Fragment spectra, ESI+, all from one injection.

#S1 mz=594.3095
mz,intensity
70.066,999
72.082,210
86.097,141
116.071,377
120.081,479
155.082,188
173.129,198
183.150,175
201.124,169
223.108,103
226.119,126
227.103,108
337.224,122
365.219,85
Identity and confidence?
Fragments with one fitting formula: 173.129 C8H17N2O2+, 155.082 C7H11N2O2+, 120.081 C8H10N+, 116.071 C5H10NO2+, 86.097 C5H12N+. Often a marker: 120.081 (phenylalanine immonium); isomers are possible. No formula scored well. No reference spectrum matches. Retention 11.5 min.

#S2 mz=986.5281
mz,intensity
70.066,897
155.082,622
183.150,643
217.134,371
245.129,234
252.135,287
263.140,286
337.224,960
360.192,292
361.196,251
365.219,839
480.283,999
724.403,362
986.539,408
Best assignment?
Fragments with one fitting formula: 155.082 C7H11N2O2+. No formula scored well. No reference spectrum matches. Retention 10.4 min.

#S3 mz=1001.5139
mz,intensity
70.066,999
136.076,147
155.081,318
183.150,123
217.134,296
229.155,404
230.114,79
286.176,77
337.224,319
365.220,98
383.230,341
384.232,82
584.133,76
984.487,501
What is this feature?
C50H69N10O12+; most likely C50H68N10O12 as [M+H]+. No structure assigned. This scan alone may not settle the call. Retention 11.9 min.
Fragment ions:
  984.487: C50H66N9O12+
  584.133: C30H22N3O10+
  337.224: C17H29N4O3+
  230.114: C9H16N3O4+
  229.155: C11H21N2O3+
  217.134: C13H17N2O+
  183.150: C10H19N2O+
  155.081: C7H11N2O2+
  136.076: C8H10NO+
  70.066: C4H8N+
Structure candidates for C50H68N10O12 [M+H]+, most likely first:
  CCC(C)C(NC(=O)C1CCCN1C(=O)CNC(=O)C1CCCN1C(=O)C(Cc1ccccc1)NC(=O)C1CCCN1C(=O)C(N)Cc1ccc(O)cc1)C(=O)N1CCCC1C(=O)NC(CC(N)=O)C(=O)O 0.33
  not listed 0.67

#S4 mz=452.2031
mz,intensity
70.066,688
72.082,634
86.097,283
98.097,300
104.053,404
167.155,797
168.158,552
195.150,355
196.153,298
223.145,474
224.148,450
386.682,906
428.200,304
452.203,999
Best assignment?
Fragments with one fitting formula: 167.155 C10H19N2+, 98.097 C6H12N+, 86.097 C5H12N+. Often a marker: 86.097 (leucine or isoleucine immonium); isomers are possible. No formula scored well. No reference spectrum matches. Retention 10.5 min.

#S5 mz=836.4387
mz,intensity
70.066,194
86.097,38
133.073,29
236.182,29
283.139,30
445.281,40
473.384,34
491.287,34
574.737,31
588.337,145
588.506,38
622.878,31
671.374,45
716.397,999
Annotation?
Ion formula probably C37H63N7NaO13+. This ion alone may not settle the call. Retention 10.5 min.
Fragment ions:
  671.374: C31H56N2NaO12+
  70.066: C4H8N+

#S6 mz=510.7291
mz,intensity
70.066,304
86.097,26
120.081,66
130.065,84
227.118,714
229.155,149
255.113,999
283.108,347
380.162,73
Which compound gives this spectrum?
Fragments with one fitting formula: 130.065 C9H8N+, 120.081 C8H10N+. No formula scored well. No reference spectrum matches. Retention 11.5 min.

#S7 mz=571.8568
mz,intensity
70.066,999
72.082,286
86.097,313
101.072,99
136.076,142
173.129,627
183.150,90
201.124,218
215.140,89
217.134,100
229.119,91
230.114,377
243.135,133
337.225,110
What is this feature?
Fragments with one fitting formula: 173.129 C8H17N2O2+, 136.076 C8H10NO+, 101.072 C4H9N2O+, 86.097 C5H12N+. Often a marker: 86.097 (leucine or isoleucine immonium); isomers are possible. No formula scored well. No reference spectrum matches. Retention 11.3 min.

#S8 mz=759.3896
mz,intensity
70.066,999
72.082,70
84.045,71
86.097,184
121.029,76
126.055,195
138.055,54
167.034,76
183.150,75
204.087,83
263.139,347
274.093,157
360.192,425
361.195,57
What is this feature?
Fragments with one fitting formula: 138.055 C7H8NO2+, 126.055 C6H8NO2+, 86.097 C5H12N+, 84.045 C4H6NO+. Often a marker: 86.097 (leucine or isoleucine immonium); isomers are possible. No formula scored well. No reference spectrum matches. Retention 11.9 min.

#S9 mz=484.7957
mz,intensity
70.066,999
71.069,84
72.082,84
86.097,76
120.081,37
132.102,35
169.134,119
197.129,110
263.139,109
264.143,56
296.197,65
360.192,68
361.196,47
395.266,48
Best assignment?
Fragments with one fitting formula: 169.134 C9H17N2O+, 86.097 C5H12N+. No formula scored well. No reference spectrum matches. Retention 11.2 min.

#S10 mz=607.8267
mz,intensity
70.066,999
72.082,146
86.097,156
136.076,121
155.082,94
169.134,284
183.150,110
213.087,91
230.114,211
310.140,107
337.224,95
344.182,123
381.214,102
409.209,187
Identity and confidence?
Fragments with one fitting formula: 169.134 C9H17N2O+, 155.082 C7H11N2O2+, 136.076 C8H10NO+, 86.097 C5H12N+. Often a marker: 86.097 (leucine or isoleucine immonium); isomers are possible. No formula scored well. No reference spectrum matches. Retention 11.6 min.

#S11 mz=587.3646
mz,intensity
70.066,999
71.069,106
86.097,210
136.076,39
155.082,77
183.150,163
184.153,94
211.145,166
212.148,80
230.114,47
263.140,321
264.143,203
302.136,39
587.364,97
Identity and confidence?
C31H48N5O6+; most likely C31H47N5O6 as [M+H]+. No structure assigned. What was isolated is the M+1 isotope of that ion. Retention 10.7 min.

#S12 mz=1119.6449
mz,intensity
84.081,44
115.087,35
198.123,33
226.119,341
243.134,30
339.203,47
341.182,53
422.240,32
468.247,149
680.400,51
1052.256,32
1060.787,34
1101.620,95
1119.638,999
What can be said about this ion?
Fragments with one fitting formula: 115.087 C5H11N2O+, 84.081 C5H10N+. No formula scored well. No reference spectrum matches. Retention 11.5 min.

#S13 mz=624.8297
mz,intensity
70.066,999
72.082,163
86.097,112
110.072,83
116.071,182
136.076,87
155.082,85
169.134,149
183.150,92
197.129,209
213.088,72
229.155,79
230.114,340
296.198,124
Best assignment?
Fragments with one fitting formula: 169.134 C9H17N2O+, 155.082 C7H11N2O2+, 136.076 C8H10NO+, 116.071 C5H10NO2+, 110.072 C5H8N3+, 86.097 C5H12N+. No formula scored well. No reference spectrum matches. Retention 11.0 min.

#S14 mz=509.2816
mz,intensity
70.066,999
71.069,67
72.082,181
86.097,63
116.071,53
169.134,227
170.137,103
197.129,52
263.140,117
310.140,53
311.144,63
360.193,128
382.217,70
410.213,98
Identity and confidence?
Ion formula probably C24H38N5O7+. What was isolated is the M+1 isotope of that ion. Retention 11.4 min.

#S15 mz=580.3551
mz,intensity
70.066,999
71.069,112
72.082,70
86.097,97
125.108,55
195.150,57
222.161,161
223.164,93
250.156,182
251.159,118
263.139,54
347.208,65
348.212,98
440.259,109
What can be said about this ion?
Fragments with one fitting formula: 125.108 C7H13N2+, 86.097 C5H12N+. No formula scored well. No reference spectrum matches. Retention 11.1 min.

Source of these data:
Sample origin: Pseudomonas donghuensis
Mass spectrometer: Q Exactive
Study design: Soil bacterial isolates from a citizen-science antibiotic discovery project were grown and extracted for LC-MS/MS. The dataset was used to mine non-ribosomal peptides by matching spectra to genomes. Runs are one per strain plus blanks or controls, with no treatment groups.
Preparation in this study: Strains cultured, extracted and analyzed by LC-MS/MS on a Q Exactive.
Sample metadata: strain: HYS
Project: Tiny Earth JGI strains Batch 1
Keywords: Tiny Earth, JGI, Antibiotic Discovery
